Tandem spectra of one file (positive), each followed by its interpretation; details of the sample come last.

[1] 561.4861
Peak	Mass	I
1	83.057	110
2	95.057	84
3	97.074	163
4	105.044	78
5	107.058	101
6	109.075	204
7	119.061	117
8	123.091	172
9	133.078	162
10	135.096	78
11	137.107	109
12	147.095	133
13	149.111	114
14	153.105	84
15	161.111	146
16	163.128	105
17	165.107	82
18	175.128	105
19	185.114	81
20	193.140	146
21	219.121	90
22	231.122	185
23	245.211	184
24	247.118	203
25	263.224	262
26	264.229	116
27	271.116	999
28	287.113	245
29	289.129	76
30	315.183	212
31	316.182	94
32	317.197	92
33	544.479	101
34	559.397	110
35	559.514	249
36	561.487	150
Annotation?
Fragments with one fitting formula: 137.107 C8H13N2+, 123.091 C7H11N2+. Formula candidates: C31H65N2O6+ 0.13. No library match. RT 6.0 min.

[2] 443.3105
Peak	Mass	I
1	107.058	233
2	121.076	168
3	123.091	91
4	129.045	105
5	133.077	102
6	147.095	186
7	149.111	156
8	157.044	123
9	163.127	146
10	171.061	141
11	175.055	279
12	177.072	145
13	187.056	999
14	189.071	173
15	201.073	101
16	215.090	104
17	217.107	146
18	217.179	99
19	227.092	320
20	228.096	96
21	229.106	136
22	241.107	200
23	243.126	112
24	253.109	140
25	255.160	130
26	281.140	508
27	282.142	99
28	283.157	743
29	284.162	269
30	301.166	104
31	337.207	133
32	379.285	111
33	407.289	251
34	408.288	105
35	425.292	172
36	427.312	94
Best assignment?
Mass differences fit 2 H2O to 407.289. Fragments with one fitting formula: 123.091 C7H11N2+, 121.076 C7H9N2+. No confident formula. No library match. RT 6.1 min.

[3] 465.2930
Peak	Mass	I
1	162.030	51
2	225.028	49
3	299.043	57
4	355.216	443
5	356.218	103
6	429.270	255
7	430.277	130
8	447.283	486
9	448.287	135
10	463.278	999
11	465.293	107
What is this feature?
Mass differences fit H2O to 447.283, 2 H2O to 429.270. No confident formula. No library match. RT 6.1 min.

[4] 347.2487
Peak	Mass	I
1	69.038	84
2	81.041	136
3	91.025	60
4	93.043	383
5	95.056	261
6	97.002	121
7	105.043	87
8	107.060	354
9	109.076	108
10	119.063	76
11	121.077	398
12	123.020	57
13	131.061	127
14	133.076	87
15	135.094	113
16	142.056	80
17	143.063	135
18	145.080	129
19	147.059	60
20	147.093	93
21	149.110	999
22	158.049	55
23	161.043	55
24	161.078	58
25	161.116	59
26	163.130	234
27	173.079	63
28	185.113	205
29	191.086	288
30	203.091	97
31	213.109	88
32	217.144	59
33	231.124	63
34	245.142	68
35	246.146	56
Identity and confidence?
Fragments with one fitting formula: 133.076 C8H9N2+, 131.061 C8H7N2+, 109.076 C6H9N2+, 107.060 C6H7N2+. No confident formula. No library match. RT 6.3 min.

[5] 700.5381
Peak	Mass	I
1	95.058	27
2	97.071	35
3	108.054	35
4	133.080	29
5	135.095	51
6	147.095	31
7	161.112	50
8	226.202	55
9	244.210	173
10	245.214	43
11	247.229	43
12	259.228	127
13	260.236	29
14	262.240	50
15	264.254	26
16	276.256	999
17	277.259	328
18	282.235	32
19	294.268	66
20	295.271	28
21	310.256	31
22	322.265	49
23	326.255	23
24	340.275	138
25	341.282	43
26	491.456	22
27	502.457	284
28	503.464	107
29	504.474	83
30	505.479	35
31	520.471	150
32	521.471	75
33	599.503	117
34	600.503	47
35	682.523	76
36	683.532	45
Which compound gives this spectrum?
Best ion formula, uncertain: C39H74NO9+. RT 6.7 min.

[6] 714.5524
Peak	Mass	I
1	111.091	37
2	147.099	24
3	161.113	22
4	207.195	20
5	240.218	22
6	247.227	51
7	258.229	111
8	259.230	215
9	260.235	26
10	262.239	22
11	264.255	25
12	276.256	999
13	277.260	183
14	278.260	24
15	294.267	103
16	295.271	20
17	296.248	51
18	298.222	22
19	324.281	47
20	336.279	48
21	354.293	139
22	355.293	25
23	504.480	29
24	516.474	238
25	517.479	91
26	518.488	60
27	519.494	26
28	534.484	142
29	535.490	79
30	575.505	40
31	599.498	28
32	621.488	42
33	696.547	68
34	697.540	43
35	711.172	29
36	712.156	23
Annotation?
Best ion formula, uncertain: C40H76NO9+. RT 6.9 min.

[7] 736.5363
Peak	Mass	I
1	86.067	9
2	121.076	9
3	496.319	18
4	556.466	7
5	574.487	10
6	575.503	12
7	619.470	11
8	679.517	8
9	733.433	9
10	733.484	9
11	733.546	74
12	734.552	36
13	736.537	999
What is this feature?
Best ion formula, uncertain: C40H75NNaO9+. Another ion of the same compound would help confirm this. RT 6.9 min.

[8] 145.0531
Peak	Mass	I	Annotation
1	62.898	178
2	86.031	59
3	101.008	58
4	121.943	104
5	128.026	999	C6H7ClN+ (loss of NH3)
6	129.022	244	C5H6ClN2+ (loss of CH4)
7	131.937	53
8	145.055	179
What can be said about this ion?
Likely formula C6H9ClN2 ([M+H]+, ion C6H10ClN2+). This scan alone may not settle the call. Estimated probability 0.71. RT 7.1 min.

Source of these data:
Organism or sample type: Bondarzewia occidentalis
Mass spectrometer: impact HD
Setting: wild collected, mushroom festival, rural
Extract: methanol
Material: mushroom fruiting body tissue
Project: Mount Pisgah Mushrooms 2019 Samples
Repository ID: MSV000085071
